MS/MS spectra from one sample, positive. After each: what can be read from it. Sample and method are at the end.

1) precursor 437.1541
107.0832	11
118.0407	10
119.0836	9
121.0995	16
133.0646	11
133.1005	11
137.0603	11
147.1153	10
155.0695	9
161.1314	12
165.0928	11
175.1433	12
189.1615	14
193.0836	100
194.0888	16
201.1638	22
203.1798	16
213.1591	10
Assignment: Best ion formula, uncertain: C23H26NaO7+. Confidence 0.79. tR 9.6 min.
Ranked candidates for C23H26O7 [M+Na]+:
  C=CCc1cc(OC)c(OC(C)C(OC(C)=O)c2ccc3c(c2)OCO3)c(OC)c1 0.24
  CC=Cc1cc(OC)c(OC(C)C(OC(C)=O)c2ccc3c(c2)OCO3)c(OC)c1 0.09
  not listed 0.67
Assigned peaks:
  118.0407 C8H6O+•
  119.0836 C9H11+
  121.0995 C9H13+
  133.0646 C9H9O+
  133.1005 C10H13+
  147.1153 C11H15+
  155.0695 C8H11O3+
  161.1314 C12H17+
  189.1615 C14H21+
  193.0836 C11H13O3+

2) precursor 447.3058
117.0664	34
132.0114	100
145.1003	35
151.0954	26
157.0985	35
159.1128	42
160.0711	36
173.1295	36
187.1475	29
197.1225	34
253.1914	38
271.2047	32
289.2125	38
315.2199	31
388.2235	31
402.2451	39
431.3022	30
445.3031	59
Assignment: Best ion formula, uncertain: C27H43O5+. Much of the strong signal is not assigned to this ion. tR 8.3 min.

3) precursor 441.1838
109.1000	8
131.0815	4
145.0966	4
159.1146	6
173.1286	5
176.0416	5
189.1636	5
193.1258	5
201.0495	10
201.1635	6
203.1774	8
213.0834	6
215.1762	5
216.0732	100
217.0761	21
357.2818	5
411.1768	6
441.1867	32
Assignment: Likely C=CCc1cc(OC)c(OC(C)C(O)c2cc(OC)c(OC)c(OC)c2)c(OC)c1 or a close isomer (C23H30O7, [M+Na]+). Confidence 0.76. tR 8.6 min.
Ranked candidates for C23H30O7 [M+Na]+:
  C=CCc1cc(OC)c(OC(C)C(O)c2cc(OC)c(OC)c(OC)c2)c(OC)c1 0.47
  CC=Cc1cc(OC)c(OC(C)C(O)c2cc(OC)c(OC)c(OC)c2)c(OC)c1 0.20
  C=CCc1cc(OC)c(OC(CO)Cc2cc(OC)c(OC)c(OC)c2)c(OC)c1 0.04
  not listed 0.29
Assigned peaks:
  109.1000 C8H13+
  201.0495 C10H10NaO3+
  201.1635 C15H21+
  203.1774 C15H23+
  216.0732 C11H13NaO3+•
  411.1768 C22H28NaO6+
  441.1867 C23H30NaO7+ (precursor)

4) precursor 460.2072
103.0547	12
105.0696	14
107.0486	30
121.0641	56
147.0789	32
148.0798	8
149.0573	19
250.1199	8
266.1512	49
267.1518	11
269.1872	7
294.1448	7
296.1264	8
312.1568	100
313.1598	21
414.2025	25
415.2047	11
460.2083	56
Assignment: Best ion formula, uncertain: C28H30NO5+. Confidence 0.70. tR 7.4 min.
Assigned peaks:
  105.0696 C8H9+
  107.0486 C7H7O+
  121.0641 C8H9O+
  147.0789 C10H11O+
  250.1199 C17H16NO+
  266.1512 C18H20NO+
  269.1872 C19H25O+
  296.1264 C18H18NO3+
  312.1568 C19H22NO3+
  414.2025 C27H28NO3+
  460.2083 C28H30NO5+ (precursor)

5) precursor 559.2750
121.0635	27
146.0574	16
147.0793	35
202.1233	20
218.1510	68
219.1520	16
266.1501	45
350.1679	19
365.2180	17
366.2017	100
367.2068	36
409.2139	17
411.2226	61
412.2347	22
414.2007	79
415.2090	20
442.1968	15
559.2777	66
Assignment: No confident formula. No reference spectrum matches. tR 7.6 min.

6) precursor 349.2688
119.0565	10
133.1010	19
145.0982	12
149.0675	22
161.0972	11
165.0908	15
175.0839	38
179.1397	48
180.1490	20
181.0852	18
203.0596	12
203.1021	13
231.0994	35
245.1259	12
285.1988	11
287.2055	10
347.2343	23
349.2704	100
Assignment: Low-mass fragments fit 133.1010 C10H13+. No confident formula. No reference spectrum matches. tR 7.6 min.

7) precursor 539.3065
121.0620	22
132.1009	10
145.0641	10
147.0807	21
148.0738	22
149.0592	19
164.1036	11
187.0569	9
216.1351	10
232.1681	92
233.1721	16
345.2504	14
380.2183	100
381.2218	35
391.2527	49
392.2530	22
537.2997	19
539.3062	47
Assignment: Likely formula C31H42N2O6 ([M+H]+, ion C31H43N2O6+). Confidence 0.89. tR 7.8 min.
Assigned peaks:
  132.1009 C6H14NO2+
  145.0641 C10H9O+
  148.0738 C9H10NO+
  149.0592 C9H9O2+
  232.1681 C15H22NO+
  345.2504 C21H33N2O2+
  380.2183 C24H30NO3+

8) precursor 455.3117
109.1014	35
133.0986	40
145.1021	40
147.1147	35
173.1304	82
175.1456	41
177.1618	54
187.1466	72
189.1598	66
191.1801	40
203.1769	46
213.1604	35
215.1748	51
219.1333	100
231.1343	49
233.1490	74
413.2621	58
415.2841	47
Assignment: Low-mass fragments fit 109.1014 C8H13+. No confident formula. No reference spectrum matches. tR 8.3 min.

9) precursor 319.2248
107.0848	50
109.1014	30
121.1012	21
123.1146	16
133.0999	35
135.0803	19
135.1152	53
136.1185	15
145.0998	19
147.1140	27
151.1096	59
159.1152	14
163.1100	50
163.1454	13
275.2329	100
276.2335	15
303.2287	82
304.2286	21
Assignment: Likely formula C20H30O3 ([M+H]+, ion C20H31O3+). tR 7.8 min.

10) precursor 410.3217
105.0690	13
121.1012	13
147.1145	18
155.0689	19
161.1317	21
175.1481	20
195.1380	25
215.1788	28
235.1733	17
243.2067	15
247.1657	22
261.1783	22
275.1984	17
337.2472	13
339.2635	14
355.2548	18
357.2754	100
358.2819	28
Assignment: Best ion formula, uncertain: C24H44NO4+. tR 8.6 min.

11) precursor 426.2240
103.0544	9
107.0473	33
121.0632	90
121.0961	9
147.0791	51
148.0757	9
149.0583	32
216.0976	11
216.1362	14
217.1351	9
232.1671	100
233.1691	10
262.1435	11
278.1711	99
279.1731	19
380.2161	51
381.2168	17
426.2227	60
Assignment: Likely formula C25H31NO5 ([M+H]+, ion C25H32NO5+). Confidence 0.72. tR 7.4 min.
Assigned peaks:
  103.0544 C8H7+
  107.0473 C7H7O+
  121.0632 C8H9O+
  147.0791 C10H11O+
  149.0583 C9H9O2+
  216.1362 C14H18NO+
  232.1671 C15H22NO+
  426.2227 C25H32NO5+ (precursor)

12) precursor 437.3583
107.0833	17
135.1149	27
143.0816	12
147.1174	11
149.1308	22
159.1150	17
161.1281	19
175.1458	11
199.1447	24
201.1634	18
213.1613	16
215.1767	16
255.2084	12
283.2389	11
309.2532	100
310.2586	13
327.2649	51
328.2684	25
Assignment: Likely formula C27H48O4 ([M+H]+, ion C27H49O4+). Much of the strong signal is not assigned to this ion. tR 8.7 min.

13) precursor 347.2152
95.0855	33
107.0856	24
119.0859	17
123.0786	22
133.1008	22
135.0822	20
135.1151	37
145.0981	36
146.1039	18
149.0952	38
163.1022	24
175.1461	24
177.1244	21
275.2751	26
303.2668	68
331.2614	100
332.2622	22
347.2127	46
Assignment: Low-mass fragments fit 149.0952 C10H13O+, 135.1151 C10H15+, 133.1008 C10H13+, 107.0856 C8H11+, 95.0855 C7H11+. No confident formula. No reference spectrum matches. tR 9.0 min.

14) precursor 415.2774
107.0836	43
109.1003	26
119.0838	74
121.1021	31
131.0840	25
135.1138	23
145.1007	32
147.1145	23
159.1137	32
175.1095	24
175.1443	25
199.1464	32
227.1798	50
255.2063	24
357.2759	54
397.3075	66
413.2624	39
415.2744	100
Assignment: Low-mass fragments fit 145.1007 C11H13+, 131.0840 C10H11+, 119.0838 C9H11+, 109.1003 C8H13+. No confident formula. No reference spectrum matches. tR 9.0 min.

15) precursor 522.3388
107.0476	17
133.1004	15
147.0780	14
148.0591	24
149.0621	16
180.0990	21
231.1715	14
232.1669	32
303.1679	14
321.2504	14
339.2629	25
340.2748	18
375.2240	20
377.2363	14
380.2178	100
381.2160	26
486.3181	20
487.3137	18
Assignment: Best ion formula, uncertain: C29H48NO7+. Confidence 0.56. tR 7.3 min.
Assigned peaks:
  107.0476 C7H7O+
  133.1004 C10H13+
  148.0591 C5H10NO4+
  231.1715 C16H23O+
  232.1669 C15H22NO+
  340.2748 C24H36O+•
  380.2178 C21H32O6+•
  486.3181 C29H44NO5+

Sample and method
Organisms in the study include: Homo sapiens, Rattus norvegicus
Instrument: maXis
Preparation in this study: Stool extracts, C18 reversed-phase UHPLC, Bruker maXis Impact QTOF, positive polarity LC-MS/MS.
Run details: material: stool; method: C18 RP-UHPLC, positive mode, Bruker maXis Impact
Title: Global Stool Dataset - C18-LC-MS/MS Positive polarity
